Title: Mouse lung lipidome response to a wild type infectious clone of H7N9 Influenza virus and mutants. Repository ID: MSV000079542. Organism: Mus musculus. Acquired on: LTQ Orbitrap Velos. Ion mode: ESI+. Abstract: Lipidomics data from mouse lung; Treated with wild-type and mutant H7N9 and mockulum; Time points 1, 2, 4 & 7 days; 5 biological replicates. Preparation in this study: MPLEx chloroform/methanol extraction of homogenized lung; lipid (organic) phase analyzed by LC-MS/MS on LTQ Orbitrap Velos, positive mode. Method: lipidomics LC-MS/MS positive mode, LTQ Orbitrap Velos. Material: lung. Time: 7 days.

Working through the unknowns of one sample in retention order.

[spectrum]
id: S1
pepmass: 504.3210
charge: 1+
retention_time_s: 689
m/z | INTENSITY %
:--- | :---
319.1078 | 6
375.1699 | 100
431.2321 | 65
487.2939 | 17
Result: Ion formula probably C29H47NO4P+. Confidence 0.59.
Assigned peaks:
  487.2939: C29H44O4P+ (loss of NH3)
  431.2321: C25H36O4P+ (loss of C4H11N)
  375.1699: C21H28O4P+
  319.1078: C17H20O4P+
Structure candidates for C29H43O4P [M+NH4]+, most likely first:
  CC(C)(C)c1cc2c(c(C(C)(C)C)c1)OP(=O)(O)Oc1c(cc(C(C)(C)C)cc1C(C)(C)C)C2: 0.39
  something else: 0.61

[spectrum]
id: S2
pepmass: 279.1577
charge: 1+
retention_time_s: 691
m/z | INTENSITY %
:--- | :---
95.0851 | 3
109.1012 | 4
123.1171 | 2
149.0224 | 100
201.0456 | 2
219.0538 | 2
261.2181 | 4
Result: Likely formula C16H22O4 ([M+H]+, ion C16H23O4+). Class: Benzene and substituted derivatives. Confidence 0.98.
Assigned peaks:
  149.0224: C8H5O3+
Structure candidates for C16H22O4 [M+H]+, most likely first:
  Dibutyl phthalate, CCCCOC(=O)c1ccccc1C(=O)OCCCC: 0.30
  Diisobutyl phthalate, CC(C)COC(=O)c1ccccc1C(=O)OCC(C)C: 0.07
  MEHP, CCCCC(CC)COC(=O)c1ccccc1C(=O)O: 0.05
  something else: 0.58

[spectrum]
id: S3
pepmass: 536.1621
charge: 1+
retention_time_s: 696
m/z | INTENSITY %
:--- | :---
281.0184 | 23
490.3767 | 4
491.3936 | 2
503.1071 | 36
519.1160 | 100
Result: Reads as siloxane background ion. A better scan would help confirm this. Confidence 0.93.

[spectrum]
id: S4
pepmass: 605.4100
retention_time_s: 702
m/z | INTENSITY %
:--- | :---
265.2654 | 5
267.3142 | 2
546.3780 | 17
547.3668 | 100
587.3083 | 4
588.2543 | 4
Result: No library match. Candidate ion formulas, none certain: C32H58N2NaO7+ (score 0.19, explains 55%).

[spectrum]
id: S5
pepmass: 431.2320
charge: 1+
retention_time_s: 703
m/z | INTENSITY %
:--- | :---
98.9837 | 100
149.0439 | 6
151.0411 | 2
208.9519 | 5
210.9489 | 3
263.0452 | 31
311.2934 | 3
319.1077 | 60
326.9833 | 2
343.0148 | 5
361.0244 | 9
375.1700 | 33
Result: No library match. Formula: undetermined. Mass differences fit C4H8 to 375.1700. Fragments with one fitting formula: 149.0439 C5H9O5+.

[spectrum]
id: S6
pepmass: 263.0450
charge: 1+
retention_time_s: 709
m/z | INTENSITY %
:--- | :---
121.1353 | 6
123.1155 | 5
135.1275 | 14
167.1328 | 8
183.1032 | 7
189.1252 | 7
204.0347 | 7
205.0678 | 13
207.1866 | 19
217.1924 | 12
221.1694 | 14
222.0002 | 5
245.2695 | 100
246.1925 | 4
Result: Ion formula probably C13H12O4P+. A better scan would help confirm this. Much of the strong signal is not assigned to this ion.

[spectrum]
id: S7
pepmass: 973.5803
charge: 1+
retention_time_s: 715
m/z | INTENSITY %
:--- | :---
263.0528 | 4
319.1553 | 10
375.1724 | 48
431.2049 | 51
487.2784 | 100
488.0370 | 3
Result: Ion formula probably C58H87O8P2+. A better scan would help confirm this.

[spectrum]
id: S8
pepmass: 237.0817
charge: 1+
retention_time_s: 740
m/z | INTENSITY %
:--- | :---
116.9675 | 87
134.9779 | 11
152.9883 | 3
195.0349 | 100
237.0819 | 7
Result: Likely calcium adduct ion: CaC8H21O3S+. Confidence 0.93.

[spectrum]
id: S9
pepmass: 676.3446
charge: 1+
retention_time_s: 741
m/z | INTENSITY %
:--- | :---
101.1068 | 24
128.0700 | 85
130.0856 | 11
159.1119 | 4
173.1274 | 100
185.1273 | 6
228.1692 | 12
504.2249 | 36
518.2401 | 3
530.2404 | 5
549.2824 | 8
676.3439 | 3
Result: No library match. Formula: undetermined. Fragments with one fitting formula: 130.0856 C6H12NO2+, 128.0700 C6H10NO2+, 101.1068 C5H13N2+.

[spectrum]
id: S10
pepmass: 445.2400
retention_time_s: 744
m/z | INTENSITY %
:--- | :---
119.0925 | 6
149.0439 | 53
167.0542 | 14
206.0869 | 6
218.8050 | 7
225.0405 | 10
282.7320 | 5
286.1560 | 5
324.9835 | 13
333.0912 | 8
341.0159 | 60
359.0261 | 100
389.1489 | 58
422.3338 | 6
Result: Reads as siloxane background ion. Confidence 0.95.

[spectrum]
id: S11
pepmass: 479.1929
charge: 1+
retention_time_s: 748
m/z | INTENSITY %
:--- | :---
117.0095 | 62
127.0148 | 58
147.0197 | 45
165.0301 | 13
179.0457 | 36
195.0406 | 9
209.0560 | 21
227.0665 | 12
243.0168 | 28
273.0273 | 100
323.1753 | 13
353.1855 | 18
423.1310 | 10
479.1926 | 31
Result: Likely formula C21H36O8P2 ([M+H]+, ion C21H37O8P2+). Confidence 0.81.
Assigned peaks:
  479.1926: C21H37O8P2+ (precursor)
  423.1310: C17H29O8P2+ (loss of C4H8)
  353.1855: C19H30O4P+
  323.1753: C18H28O3P+
  273.0273: C7H15O7P2+
  243.0168: C6H13O6P2+
  209.0560: C7H14O5P+
  195.0406: C6H12O5P+
  179.0457: C6H12O4P+
  165.0301: C5H10O4P+
  147.0197: C5H8O3P+
  127.0148: C2H8O4P+
Structure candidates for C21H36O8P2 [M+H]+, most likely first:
  COP(=O)(OC)OCC1(CO)COP(Oc2ccc(C(C)(C)C)cc2C(C)(C)C)OC1 (in silico): 0.13
  something else: 0.87

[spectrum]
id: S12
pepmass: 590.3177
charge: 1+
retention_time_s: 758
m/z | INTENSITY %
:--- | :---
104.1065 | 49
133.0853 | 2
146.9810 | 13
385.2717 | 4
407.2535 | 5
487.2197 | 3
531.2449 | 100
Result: Likely the lipid LPC 22:6 (C30H50NO7P, [M+Na]+). Confidence 0.78.
Assigned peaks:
  531.2449: C27H41NaO7P+ (loss of C3H9N)
  146.9810: C2H5NaO4P+
  104.1065: C5H14NO+

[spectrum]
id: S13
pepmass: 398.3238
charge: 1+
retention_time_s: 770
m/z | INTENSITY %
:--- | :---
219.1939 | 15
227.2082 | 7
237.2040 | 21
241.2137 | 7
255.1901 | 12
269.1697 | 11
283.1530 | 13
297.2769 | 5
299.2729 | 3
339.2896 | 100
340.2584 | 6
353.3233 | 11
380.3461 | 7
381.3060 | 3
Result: Ion formula C23H44NO4+; adduct and structure open. A better scan would help confirm this.

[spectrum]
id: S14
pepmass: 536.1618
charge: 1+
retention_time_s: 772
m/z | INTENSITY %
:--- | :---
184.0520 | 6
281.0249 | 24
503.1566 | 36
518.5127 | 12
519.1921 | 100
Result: Reads as siloxane background ion. A better scan would help confirm this. Confidence 0.93.

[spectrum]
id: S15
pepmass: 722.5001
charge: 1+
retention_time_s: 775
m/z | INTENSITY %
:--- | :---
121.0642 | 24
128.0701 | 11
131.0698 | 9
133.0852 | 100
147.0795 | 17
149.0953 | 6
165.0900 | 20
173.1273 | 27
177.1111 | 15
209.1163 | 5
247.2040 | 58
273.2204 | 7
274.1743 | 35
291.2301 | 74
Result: Tentatively CCCCCCCCCc1ccc(OCCOCCOCCOCCOCCOCCOCCOCCOCCOCCOCCO)cc1 or a related isomer (C37H68O12, [M+NH4]+). Class: Phenol ethers. Confidence 0.52.
Assigned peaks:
  291.2301: C19H31O2+
  273.2204: C19H29O+
  247.2040: C17H27O+
  209.1163: C12H17O3+
  177.1111: C8H17O4+
  165.0900: C10H13O2+
  149.0953: C10H13O+
  147.0795: C10H11O+
  133.0852: C6H13O3+
  131.0698: C6H11O3+
  121.0642: C8H9O+
Structure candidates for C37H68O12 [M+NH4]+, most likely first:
  CCCCCCCCCc1ccc(OCCOCCOCCOCCOCCOCCOCCOCCOCCOCCOCCO)cc1: 0.27
  CCCCCCC(C)(C)c1ccc(OCCOCCOCCOCCOCCOCCOCCOCCOCCOCCOCCO)cc1: 0.05
  CCC(C)CCC(CC)c1ccc(OCCOCCOCCOCCOCCOCCOCCOCCOCCOCCOCCO)cc1: 0.05
  CCCCCC(C)(CC)c1ccc(OCCOCCOCCOCCOCCOCCOCCOCCOCCOCCOCCO)cc1: 0.04
  something else: 0.59

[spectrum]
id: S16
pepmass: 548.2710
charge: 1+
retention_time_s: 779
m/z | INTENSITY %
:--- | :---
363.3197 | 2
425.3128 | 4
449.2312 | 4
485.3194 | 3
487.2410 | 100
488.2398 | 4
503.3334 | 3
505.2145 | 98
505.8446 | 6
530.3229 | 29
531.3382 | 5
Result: Ion formula C27H44NNaO7P+; adduct and structure open. A better scan would help confirm this. Much of the strong signal is not assigned to this ion.

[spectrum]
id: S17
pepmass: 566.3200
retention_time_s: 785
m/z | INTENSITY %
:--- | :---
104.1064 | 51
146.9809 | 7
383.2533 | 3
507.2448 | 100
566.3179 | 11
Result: Likely the lipid LPC 20:4 (C28H50NO7P, [M+Na]+). Confidence 0.89.
Assigned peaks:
  566.3179: C28H50NNaO7P+ (precursor)
  507.2448: C25H41NaO7P+ (loss of C3H9N)
  146.9809: C2H5NaO4P+
  104.1064: C5H14NO+

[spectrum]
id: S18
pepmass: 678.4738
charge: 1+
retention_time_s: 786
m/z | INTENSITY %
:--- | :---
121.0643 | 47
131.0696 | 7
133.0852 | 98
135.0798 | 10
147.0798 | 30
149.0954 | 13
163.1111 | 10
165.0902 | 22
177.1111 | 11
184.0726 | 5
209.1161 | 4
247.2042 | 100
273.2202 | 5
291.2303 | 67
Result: Tentatively CCCCCCCCCc1ccc(OCCOCCOCCOCCOCCOCCOCCOCCOCCOCCO)cc1 or a related isomer (C35H64O11, [M+NH4]+). Class: Phenol ethers. Confidence 0.52.
Assigned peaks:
  291.2303: C19H31O2+
  273.2202: C19H29O+
  247.2042: C17H27O+
  209.1161: C12H17O3+
  177.1111: C8H17O4+
  165.0902: C10H13O2+
  163.1111: C11H15O+
  149.0954: C10H13O+
  147.0798: C10H11O+
  135.0798: C9H11O+
  133.0852: C6H13O3+
  131.0696: C6H11O3+
  121.0643: C8H9O+
Structure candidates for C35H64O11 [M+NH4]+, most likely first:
  CCCCCCCCCc1ccc(OCCOCCOCCOCCOCCOCCOCCOCCOCCOCCO)cc1: 0.19
  CC(C)CC(C)CC(C)c1ccc(OCCOCCOCCOCCOCCOCCOCCOCCOCCOCCO)cc1: 0.06
  CCC(C)CCC(CC)c1ccc(OCCOCCOCCOCCOCCOCCOCCOCCOCCOCCO)cc1: 0.06
  CCCCCCC(C)(C)c1ccc(OCCOCCOCCOCCOCCOCCOCCOCCOCCOCCO)cc1: 0.04
  CC(C)CCCCCCc1ccc(OCCOCCOCCOCCOCCOCCOCCOCCOCCOCCO)cc1: 0.03
  something else: 0.62

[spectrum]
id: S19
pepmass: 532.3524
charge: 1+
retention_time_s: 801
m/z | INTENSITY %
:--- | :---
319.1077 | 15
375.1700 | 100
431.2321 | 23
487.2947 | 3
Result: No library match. Candidate ion formulas, none certain: C31H51NO4P+ (score 0.12, explains 100%).

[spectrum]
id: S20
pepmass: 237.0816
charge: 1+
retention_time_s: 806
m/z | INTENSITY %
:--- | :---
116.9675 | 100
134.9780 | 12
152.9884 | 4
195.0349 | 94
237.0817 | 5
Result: Likely calcium adduct ion: CaC8H21O3S+. Confidence 0.93.

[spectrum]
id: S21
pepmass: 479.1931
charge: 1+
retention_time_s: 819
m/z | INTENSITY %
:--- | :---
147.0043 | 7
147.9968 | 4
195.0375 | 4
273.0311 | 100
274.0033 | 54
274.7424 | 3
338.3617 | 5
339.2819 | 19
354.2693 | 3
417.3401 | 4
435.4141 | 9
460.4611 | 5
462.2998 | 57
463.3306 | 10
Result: Ion formula probably C21H37O8P2+. A better scan would help confirm this. Much of the strong signal is not assigned to this ion.

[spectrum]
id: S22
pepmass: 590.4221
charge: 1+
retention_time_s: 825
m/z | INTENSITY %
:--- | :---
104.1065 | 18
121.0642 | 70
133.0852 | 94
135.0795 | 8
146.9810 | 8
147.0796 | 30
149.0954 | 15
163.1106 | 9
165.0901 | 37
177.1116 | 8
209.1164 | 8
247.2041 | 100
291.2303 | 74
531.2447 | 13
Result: Tentatively CCCCCCCCCc1ccc(OCCOCCOCCOCCOCCOCCOCCOCCO)cc1 or a related isomer (C31H56O9, [M+NH4]+). Class: Phenol ethers. Confidence 0.52.
Assigned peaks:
  291.2303: C19H31O2+
  247.2041: C17H27O+
  209.1164: C12H17O3+
  165.0901: C10H13O2+
  163.1106: C11H15O+
  149.0954: C10H13O+
  147.0796: C10H11O+
  135.0795: C9H11O+
  121.0642: C8H9O+
Structure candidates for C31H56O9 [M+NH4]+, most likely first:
  CCCCCCCCCc1ccc(OCCOCCOCCOCCOCCOCCOCCOCCO)cc1: 0.23
  CCCCCCC(C)(C)c1ccc(OCCOCCOCCOCCOCCOCCOCCOCCO)cc1: 0.08
  CCCCC(CCCC)c1ccc(OCCOCCOCCOCCOCCOCCOCCOCCO)cc1: 0.04
  CCC(C)CCC(CC)c1ccc(OCCOCCOCCOCCOCCOCCOCCOCCO)cc1: 0.04
  something else: 0.61

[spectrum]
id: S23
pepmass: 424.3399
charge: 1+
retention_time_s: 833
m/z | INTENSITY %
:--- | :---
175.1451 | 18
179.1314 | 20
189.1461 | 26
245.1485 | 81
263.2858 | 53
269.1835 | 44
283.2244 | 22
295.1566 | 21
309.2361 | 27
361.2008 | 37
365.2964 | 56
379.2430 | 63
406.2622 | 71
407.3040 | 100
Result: Ion formula C25H46NO4+; adduct and structure open. A better scan would help confirm this.

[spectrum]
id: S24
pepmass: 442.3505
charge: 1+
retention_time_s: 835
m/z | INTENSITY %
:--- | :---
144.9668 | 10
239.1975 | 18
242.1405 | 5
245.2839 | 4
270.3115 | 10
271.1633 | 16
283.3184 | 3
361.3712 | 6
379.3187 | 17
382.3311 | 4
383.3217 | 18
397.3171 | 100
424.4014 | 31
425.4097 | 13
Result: Ion formula probably C25H48NO5+. Confidence 0.52.
Assigned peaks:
  382.3311: C23H44NO3+ (loss of C2H4O2)
  379.3187: C24H43O3+ (loss of CH5NO2)

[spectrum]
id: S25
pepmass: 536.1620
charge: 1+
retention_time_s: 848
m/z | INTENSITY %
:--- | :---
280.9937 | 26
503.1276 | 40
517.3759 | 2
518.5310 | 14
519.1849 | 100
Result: Reads as siloxane background ion. A better scan would help confirm this. Confidence 0.93.

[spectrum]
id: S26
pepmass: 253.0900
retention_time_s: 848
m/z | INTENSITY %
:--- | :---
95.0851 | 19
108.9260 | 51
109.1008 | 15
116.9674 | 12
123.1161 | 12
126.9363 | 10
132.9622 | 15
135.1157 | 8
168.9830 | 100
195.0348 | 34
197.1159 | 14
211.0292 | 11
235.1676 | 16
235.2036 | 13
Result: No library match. Formula: undetermined. Fragments with one fitting formula: 135.1157 C10H15+, 123.1161 C9H15+, 109.1008 C8H13+, 95.0851 C7H11+.

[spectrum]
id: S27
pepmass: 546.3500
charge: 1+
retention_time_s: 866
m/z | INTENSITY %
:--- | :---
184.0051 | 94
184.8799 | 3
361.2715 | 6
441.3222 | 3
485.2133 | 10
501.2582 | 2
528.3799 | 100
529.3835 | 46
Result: Ion formula C28H53NO7P+; adduct and structure open. A better scan would help confirm this. Much of the strong signal is not assigned to this ion.

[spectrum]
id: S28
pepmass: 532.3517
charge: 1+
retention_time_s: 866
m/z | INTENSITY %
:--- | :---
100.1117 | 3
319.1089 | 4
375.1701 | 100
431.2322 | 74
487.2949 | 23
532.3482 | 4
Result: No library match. Candidate ion formulas, none certain: C31H51NO4P+ (score 0.77, explains 90%). Top candidate: [M+H]+ of C31H50NO4P. If C31H51NO4P+: fragment formulas: 487.2949 C29H44O4P+, 431.2322 C25H36O4P+, 375.1701 C21H28O4P+. Mass differences fit C2H7N to 487.2949.

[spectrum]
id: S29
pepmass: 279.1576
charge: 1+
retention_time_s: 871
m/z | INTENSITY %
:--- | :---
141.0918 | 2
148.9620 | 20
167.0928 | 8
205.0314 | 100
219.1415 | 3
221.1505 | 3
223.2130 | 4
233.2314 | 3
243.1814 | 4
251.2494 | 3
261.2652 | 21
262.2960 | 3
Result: Ion formula C16H23O4+; adduct and structure open. A better scan would help confirm this. Much of the strong signal is not assigned to this ion.
